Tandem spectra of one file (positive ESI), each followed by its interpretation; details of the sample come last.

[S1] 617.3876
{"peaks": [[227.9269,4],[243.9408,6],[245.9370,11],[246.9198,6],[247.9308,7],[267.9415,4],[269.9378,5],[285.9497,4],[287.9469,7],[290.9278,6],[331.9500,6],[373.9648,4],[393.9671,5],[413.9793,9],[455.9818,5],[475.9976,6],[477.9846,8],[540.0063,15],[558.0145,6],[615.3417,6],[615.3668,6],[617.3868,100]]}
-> Ion formula probably C30H58NaO11+. A better scan would help confirm this. It comes off at 4.3 min.

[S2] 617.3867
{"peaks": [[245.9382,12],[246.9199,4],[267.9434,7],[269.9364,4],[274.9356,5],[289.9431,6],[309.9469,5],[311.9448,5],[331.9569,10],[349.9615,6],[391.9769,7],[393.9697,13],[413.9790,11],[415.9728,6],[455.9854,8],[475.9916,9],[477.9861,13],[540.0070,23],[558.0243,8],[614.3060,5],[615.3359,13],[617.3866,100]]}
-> Ion formula probably C30H58NaO11+. A better scan would help confirm this. It comes off at 4.3 min.

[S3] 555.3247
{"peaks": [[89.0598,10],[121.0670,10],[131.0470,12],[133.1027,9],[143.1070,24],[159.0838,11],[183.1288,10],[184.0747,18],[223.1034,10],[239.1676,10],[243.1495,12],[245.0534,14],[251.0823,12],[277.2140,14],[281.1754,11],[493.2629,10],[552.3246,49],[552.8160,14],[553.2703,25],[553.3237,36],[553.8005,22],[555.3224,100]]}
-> Low-mass fragments fit 143.1070 C8H15O2+, 89.0598 C4H9O2+. No confident formula. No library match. It comes off at 4.3 min.

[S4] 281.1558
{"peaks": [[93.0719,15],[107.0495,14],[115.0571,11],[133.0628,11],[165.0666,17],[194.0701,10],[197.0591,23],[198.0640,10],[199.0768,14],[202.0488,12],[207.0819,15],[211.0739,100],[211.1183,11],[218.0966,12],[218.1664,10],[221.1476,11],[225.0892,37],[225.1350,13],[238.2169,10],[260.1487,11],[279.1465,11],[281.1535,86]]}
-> Low-mass fragments fit 107.0495 C7H7O+. No confident formula. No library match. It comes off at 4.3 min.

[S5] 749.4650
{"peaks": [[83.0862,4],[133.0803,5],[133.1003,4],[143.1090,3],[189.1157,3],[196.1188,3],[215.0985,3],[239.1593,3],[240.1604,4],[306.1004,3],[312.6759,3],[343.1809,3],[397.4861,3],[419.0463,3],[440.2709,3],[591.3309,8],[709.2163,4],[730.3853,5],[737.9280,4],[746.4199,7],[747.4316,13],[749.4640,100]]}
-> Low-mass fragments fit 83.0862 C6H11+. No confident formula. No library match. It comes off at 4.3 min.

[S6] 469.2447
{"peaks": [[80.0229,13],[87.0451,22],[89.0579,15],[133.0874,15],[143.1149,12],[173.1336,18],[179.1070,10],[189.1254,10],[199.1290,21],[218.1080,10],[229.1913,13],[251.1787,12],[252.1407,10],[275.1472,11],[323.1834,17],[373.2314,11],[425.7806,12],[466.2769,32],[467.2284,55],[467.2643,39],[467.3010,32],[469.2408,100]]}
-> No confident formula. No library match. It comes off at 4.3 min.

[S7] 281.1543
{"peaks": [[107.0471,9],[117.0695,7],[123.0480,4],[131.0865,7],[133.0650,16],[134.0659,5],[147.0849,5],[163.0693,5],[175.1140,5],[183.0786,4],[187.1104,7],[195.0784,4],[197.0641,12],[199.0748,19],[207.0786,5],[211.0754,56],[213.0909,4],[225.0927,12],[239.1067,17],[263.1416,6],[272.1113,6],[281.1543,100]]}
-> Ion formula probably C19H21O2+. It comes off at 4.4 min.
Possible structures for C19H20O2 [M+H]+ (probability): 4-O-Methylhonokiol, C=CCc1ccc(O)c(-c2ccc(OC)c(CC=C)c2)c1 (33%); C=CCC1=CCC=C(O)C(c2ccc(O)c(CC=C)c2)=C1 (6%); 2-(4-methoxy-3-prop-2-enylphenyl)-6-prop-2-enylphenol, C=CCc1cc(-c2cccc(CC=C)c2O)ccc1OC (4%); something else (57%)
Peak formulas, by exact mass: 281.1543 C19H21O2+ precursor; 239.1067 C16H15O2+; 213.0909 C14H13O2+; 211.0754 C14H11O2+; 199.0748 C13H11O2+; 133.0650 C9H9O+; 131.0865 C10H11+; 117.0695 C9H9+

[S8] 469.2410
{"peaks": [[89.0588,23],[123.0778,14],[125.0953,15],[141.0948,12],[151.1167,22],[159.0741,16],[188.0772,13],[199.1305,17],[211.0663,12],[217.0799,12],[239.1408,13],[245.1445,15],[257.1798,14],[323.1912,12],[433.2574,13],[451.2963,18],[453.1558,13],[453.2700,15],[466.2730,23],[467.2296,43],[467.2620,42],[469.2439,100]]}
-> Ion formula probably C22H38NaO9+. This ion alone may not settle the call. Much of the strong signal is not assigned to this ion. It comes off at 4.4 min.

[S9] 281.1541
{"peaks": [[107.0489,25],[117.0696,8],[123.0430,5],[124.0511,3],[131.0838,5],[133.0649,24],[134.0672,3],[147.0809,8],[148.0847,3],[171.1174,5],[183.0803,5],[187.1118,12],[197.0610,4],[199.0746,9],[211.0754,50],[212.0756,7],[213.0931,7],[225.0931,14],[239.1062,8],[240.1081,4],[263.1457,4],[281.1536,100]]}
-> Likely formula C19H20O2 ([M+H]+, ion C19H21O2+). It comes off at 4.4 min.
Possible structures for C19H20O2 [M+H]+ (probability): Oc1ccc2cc1Oc1ccc(cc1)CCCC=CCC2 (38%); something else (62%)
Peak formulas, by exact mass: 281.1536 C19H21O2+ precursor; 239.1062 C16H15O2+; 211.0754 C14H11O2+; 197.0610 C13H9O2+; 187.1118 C13H15O+; 183.0803 C13H11O+; 171.1174 C13H15+; 147.0809 C10H11O+; 133.0649 C9H9O+; 117.0696 C9H9+; 107.0489 C7H7O+

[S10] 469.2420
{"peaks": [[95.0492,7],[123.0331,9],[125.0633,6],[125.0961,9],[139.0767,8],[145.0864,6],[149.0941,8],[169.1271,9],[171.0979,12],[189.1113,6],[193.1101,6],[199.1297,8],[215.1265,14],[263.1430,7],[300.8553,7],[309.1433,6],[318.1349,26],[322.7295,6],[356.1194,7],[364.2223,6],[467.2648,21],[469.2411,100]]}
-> Ion formula probably C22H38NaO9+. This ion alone may not settle the call. It comes off at 4.4 min.

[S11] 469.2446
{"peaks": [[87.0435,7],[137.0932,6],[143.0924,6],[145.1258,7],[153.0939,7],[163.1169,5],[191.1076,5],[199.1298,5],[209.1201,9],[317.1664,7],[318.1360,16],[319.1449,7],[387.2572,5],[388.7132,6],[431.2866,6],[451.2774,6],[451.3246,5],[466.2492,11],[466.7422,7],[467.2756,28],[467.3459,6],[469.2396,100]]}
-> Low-mass fragments fit 143.0924 C5H11N4O+, 87.0435 C4H7O2+. No confident formula. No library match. It comes off at 4.4 min.

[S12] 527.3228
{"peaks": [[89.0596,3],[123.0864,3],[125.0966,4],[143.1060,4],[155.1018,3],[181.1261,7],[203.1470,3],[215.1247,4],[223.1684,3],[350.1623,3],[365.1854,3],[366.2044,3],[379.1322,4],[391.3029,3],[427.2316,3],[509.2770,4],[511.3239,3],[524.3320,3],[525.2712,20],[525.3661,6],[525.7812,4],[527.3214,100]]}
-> Low-mass fragments fit 125.0966 C8H13O+, 89.0596 C4H9O2+. No confident formula. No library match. It comes off at 4.4 min.

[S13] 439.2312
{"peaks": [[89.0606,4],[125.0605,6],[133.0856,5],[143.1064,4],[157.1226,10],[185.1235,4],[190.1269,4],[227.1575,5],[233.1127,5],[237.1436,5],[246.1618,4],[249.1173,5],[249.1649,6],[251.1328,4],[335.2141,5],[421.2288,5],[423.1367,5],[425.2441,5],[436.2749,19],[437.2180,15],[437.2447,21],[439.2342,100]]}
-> Low-mass fragments fit 157.1226 C9H17O2+, 125.0605 C7H9O2+, 89.0606 C4H9O2+. No confident formula. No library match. It comes off at 4.4 min.

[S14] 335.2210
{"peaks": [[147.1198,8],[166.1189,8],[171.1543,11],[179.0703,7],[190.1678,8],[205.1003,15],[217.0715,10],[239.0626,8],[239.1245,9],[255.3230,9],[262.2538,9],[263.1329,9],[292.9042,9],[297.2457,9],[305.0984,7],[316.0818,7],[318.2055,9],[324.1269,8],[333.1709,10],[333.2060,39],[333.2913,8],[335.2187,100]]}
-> No confident formula. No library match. It comes off at 4.5 min.

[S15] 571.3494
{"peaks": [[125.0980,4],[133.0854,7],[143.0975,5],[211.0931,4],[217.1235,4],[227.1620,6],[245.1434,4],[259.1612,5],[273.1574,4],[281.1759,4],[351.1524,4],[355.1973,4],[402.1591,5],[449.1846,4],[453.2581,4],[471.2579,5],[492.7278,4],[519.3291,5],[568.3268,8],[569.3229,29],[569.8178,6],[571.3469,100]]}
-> No confident formula. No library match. It comes off at 4.5 min.

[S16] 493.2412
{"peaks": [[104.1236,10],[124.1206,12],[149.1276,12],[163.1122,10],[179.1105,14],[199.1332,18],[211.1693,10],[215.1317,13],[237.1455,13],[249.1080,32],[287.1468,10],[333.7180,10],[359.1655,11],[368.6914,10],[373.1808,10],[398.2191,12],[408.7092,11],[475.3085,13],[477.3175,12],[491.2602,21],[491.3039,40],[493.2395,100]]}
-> Ion formula probably C24H38NaO9+. This ion alone may not settle the call. It comes off at 4.5 min.

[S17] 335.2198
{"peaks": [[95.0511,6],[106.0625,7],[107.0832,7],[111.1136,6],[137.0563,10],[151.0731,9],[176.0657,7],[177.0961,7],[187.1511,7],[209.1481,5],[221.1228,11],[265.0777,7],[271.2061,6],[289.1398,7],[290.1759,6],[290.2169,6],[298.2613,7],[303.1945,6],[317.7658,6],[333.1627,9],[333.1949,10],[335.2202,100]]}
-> Ion formula probably C20H31O4+. A better scan would help confirm this. It comes off at 4.5 min.

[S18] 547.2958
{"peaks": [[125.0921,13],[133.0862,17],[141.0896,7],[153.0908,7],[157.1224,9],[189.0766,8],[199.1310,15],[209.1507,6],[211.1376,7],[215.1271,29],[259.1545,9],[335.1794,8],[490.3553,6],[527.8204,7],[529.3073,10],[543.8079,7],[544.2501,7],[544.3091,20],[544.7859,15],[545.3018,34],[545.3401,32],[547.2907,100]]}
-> Low-mass fragments fit 157.1224 C9H17O2+, 133.0862 C6H13O3+. No confident formula. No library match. It comes off at 4.5 min.

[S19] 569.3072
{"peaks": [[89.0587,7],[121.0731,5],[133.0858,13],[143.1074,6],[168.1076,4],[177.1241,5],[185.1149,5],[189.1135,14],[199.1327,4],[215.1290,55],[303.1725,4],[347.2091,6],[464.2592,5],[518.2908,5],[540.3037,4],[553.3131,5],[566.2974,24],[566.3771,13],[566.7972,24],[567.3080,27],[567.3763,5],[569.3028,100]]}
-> Low-mass fragments fit 143.1074 C8H15O2+. No confident formula. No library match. It comes off at 4.6 min.

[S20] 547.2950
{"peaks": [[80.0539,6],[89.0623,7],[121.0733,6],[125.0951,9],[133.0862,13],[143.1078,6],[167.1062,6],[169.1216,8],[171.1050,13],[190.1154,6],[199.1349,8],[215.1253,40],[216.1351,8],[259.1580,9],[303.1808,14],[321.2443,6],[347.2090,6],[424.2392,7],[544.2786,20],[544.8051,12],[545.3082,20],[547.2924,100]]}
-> Low-mass fragments fit 133.0862 C6H13O3+. No confident formula. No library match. It comes off at 4.6 min.

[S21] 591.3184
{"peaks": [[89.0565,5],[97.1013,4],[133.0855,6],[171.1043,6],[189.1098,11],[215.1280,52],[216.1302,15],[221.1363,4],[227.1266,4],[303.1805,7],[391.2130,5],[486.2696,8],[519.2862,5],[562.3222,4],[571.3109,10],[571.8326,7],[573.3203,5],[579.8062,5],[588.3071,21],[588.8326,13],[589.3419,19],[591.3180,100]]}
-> Low-mass fragments fit 97.1013 C7H13+. No confident formula. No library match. It comes off at 4.6 min.

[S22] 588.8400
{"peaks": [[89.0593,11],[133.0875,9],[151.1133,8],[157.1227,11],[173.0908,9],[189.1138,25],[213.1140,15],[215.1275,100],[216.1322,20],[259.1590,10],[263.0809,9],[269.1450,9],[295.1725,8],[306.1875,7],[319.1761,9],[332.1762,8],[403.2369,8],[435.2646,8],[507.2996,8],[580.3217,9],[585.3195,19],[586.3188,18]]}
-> Low-mass fragments fit 157.1227 C9H17O2+, 89.0593 C4H9O2+. No confident formula. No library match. It comes off at 4.6 min.
